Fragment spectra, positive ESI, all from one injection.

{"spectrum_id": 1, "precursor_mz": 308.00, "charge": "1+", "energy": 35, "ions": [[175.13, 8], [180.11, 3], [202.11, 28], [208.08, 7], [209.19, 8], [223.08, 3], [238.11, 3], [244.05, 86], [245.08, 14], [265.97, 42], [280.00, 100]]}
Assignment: Reads as metal adduct ion. Estimated probability 0.55. tR 4.6 min.

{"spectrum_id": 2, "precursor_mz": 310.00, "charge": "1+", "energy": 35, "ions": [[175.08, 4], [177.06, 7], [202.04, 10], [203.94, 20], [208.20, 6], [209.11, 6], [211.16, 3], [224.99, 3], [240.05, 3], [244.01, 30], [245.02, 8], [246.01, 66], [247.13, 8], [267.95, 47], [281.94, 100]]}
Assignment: Reads as inorganic or metal-containing ion. A better scan would help confirm this. Estimated probability 0.78. tR 4.6 min.

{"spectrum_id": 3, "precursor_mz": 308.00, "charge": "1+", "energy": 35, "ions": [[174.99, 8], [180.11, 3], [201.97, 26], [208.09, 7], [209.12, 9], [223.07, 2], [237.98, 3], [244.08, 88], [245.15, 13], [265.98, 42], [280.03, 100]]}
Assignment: Reads as inorganic or metal-containing ion. A better scan would help confirm this. Estimated probability 0.78. tR 4.7 min.

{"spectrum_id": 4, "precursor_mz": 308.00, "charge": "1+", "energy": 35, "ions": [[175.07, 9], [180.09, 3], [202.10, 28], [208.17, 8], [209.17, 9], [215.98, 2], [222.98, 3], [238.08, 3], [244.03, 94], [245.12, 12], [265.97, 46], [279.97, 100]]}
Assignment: Reads as inorganic or metal-containing ion. A better scan would help confirm this. Estimated probability 0.78. tR 4.5 min.

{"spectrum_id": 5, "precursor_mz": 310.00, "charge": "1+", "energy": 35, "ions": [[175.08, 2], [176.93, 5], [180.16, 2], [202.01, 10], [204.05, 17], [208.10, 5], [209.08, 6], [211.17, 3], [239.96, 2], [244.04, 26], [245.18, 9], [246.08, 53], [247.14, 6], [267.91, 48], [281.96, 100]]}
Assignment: Reads as inorganic or metal-containing ion. A better scan would help confirm this. Estimated probability 0.78. tR 4.6 min.

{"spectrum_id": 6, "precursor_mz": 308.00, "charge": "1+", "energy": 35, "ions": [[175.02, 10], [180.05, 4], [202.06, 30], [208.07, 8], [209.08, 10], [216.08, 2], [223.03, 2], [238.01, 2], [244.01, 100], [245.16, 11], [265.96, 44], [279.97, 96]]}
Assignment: Reads as inorganic or metal-containing ion. A better scan would help confirm this. Estimated probability 0.78. tR 4.5 min.

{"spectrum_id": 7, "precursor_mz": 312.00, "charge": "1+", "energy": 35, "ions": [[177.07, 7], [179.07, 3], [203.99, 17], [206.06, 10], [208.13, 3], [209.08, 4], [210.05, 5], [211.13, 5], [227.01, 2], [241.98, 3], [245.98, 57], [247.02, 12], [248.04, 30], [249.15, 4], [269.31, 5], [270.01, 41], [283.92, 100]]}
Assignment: Reads as inorganic or metal-containing ion. A better scan would help confirm this. Estimated probability 0.78. tR 4.7 min.

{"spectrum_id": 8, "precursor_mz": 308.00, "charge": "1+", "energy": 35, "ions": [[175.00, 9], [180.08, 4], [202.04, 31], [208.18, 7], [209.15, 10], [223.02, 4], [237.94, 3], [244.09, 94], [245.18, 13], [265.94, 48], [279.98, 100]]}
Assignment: Reads as inorganic or metal-containing ion. Estimated probability 0.80. tR 4.6 min.

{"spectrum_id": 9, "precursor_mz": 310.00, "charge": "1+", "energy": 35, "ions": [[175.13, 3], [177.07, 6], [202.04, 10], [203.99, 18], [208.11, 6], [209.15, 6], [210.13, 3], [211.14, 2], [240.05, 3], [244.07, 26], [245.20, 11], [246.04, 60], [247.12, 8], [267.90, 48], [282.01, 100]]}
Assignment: Reads as inorganic or metal-containing ion. A better scan would help confirm this. Estimated probability 0.78. tR 4.5 min.

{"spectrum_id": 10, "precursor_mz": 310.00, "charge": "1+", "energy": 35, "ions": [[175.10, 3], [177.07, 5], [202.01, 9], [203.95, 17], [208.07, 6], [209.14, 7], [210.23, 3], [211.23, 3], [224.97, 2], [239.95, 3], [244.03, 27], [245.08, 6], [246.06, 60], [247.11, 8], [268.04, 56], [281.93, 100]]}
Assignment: Reads as inorganic or metal-containing ion. A better scan would help confirm this. Estimated probability 0.78. tR 4.5 min.

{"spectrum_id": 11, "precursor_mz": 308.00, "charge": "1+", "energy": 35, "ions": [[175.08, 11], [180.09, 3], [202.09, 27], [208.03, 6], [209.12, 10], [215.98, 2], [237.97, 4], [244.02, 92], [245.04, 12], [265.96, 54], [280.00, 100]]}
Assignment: Reads as inorganic or metal-containing ion. A better scan would help confirm this. Estimated probability 0.78. tR 4.6 min.

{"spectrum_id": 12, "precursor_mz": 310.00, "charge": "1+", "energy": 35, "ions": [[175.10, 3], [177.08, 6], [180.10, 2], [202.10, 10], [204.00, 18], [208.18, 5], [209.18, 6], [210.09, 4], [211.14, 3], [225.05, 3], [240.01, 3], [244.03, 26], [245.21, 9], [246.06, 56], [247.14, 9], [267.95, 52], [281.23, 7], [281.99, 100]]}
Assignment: Reads as inorganic or metal-containing ion. A better scan would help confirm this. Estimated probability 0.78. tR 4.6 min.

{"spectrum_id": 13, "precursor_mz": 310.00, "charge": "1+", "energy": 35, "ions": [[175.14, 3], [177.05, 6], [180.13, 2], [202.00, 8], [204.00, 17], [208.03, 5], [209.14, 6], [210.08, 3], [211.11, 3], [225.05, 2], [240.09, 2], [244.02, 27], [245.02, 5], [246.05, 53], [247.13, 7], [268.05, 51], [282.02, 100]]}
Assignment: Reads as inorganic or metal-containing ion. A better scan would help confirm this. Estimated probability 0.78. tR 4.6 min.

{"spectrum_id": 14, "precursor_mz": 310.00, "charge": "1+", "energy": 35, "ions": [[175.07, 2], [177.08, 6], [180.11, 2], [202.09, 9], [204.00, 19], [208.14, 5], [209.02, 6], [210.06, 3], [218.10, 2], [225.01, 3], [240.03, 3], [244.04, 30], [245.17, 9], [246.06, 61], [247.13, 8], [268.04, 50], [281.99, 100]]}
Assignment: Reads as inorganic or metal-containing ion. A better scan would help confirm this. Estimated probability 0.78. tR 4.5 min.

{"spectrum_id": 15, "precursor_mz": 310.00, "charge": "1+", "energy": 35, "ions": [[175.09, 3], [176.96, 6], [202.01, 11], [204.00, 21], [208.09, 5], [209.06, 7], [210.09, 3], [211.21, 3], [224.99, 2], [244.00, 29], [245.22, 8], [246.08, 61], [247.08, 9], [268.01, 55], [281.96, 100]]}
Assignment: Reads as inorganic or metal-containing ion. A better scan would help confirm this. Estimated probability 0.78. tR 4.5 min.

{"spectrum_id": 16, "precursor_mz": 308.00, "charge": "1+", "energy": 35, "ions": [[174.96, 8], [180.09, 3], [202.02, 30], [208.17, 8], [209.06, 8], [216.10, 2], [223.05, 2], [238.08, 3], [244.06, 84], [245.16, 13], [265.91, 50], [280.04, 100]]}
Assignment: Reads as inorganic or metal-containing ion. A better scan would help confirm this. Estimated probability 0.78. tR 4.5 min.

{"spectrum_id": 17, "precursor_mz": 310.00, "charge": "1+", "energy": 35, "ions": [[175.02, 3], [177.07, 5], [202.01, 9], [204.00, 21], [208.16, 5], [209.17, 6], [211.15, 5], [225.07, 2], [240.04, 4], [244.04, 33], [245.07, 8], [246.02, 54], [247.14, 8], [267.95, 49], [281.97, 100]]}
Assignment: Reads as inorganic or metal-containing ion. A better scan would help confirm this. Estimated probability 0.78. tR 4.7 min.

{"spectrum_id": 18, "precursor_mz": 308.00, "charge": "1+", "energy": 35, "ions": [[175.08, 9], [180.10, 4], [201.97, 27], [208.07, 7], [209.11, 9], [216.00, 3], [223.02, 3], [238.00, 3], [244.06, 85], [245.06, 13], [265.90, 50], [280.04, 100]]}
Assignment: Reads as inorganic or metal-containing ion. A better scan would help confirm this. Estimated probability 0.78. tR 4.5 min.

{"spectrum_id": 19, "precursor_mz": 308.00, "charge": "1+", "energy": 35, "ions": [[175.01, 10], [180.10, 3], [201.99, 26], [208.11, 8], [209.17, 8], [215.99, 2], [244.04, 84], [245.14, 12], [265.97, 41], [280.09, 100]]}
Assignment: Reads as inorganic or metal-containing ion. A better scan would help confirm this. Estimated probability 0.78. tR 4.6 min.

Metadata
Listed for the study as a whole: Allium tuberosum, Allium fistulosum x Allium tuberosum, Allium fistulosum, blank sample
Acquired on: LTQ-FT (Thermo Fisher Scientific)
Sample: organism: Allium tuberosum; tissue: leaf; cultivar: Kinumidori
Data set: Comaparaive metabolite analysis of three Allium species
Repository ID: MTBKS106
